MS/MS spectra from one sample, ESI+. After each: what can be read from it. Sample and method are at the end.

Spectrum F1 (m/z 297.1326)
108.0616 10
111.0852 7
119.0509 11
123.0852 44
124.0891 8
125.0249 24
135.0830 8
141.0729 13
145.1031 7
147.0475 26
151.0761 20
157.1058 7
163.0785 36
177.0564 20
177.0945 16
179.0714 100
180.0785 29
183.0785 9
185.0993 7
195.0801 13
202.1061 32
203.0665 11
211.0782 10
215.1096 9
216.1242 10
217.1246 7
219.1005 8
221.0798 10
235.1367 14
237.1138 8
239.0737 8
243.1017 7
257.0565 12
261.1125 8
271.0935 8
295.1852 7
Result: Precursor loses C6H10O4 to 151.0761. Ion formula C15H21O6+; adduct and structure open. A better scan would help confirm this. tR 3.7 min.

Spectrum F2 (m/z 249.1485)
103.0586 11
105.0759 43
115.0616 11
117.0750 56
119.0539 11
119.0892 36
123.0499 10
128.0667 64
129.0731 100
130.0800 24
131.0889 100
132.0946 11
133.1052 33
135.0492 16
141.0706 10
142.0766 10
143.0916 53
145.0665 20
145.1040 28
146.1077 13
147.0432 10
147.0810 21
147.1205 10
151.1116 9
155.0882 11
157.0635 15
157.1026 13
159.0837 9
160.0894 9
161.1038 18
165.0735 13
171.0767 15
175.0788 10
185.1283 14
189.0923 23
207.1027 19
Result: Precursor loses C3H6 to 207.1027. Ion C15H21O3+, likely [M+H]+ of C15H20O3; structure open. Much of the strong signal is not assigned to this ion. tR 3.5 min.

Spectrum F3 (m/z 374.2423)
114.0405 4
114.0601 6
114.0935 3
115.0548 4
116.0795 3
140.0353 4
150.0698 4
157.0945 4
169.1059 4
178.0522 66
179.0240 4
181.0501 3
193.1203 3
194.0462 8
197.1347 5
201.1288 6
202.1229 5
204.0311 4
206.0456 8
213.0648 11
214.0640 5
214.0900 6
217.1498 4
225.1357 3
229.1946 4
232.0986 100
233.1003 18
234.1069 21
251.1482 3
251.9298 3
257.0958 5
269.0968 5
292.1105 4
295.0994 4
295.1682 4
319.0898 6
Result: Best ion formula, uncertain: C21H32N3O3+. This ion alone may not settle the call. tR 3.4 min.

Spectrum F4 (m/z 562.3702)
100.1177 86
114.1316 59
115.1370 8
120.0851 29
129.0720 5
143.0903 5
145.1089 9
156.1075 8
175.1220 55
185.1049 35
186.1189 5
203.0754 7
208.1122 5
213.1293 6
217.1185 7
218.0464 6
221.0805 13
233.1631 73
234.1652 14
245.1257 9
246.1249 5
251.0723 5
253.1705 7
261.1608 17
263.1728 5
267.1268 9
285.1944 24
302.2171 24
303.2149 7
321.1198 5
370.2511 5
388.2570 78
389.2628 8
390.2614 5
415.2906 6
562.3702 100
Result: Best ion formula, uncertain: C28H48N7O5+. tR 3.5 min.

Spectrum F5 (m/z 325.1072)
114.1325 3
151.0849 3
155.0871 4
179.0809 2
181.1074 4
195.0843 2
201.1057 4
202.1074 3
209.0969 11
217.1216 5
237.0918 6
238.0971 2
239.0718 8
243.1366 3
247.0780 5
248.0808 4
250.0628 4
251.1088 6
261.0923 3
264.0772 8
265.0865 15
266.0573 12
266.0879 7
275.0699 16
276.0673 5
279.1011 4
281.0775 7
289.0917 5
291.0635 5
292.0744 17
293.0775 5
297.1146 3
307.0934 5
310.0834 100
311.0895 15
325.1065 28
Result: Precursor loses C2H4O2 to 265.0865. Ion C19H17O5+, likely [M+H]+ of C19H16O5; structure open. tR 3.5 min.

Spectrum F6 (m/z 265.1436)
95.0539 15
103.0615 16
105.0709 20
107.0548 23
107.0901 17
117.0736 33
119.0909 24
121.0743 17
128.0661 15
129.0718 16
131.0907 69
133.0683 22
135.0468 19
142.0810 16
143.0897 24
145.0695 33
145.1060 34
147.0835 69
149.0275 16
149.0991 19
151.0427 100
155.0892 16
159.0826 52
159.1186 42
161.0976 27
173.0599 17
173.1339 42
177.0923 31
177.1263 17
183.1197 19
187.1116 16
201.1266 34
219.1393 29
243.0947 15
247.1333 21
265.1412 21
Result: Precursor loses CH2O2 to 219.1393. Ion formula C15H21O4+; adduct and structure open. A better scan would help confirm this. Much of the strong signal is not assigned to this ion. tR 3.7 min.

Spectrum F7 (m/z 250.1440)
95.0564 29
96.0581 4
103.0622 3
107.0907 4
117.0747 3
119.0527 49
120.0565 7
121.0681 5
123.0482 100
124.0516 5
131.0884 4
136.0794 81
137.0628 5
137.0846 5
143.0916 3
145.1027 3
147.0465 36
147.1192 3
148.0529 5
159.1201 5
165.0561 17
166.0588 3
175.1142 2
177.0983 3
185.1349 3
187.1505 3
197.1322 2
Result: Ion formula C14H20NO3+; adduct and structure open. Much of the strong signal is not assigned to this ion. tR 3.4 min.

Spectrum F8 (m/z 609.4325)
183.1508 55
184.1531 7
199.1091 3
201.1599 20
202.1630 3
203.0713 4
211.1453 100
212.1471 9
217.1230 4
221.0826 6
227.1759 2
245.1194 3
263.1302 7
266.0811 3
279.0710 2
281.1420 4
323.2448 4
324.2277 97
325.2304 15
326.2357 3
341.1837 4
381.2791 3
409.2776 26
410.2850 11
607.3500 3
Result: Ion C31H57N6O6+, likely [M+H]+ of C31H56N6O6; structure open. tR 3.7 min.
Possible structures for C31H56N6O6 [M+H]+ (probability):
CCC(C)C(NC(=O)C1CCCN1)C(=O)NC(CC(C)C)C(=O)NC(C)(C)C(=O)N1CCCC1C(=O)NC(CO)C(C)C: 12%
none of these: 88%

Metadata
Source: Trachymyrmex septentrionalis fungus garden with Trichoderma
Acquired on: impact
Material: fungus garden
Treatment: Trichoderma sp. JKS1884
Extract: dichloromethane-methanol 2:1
Project: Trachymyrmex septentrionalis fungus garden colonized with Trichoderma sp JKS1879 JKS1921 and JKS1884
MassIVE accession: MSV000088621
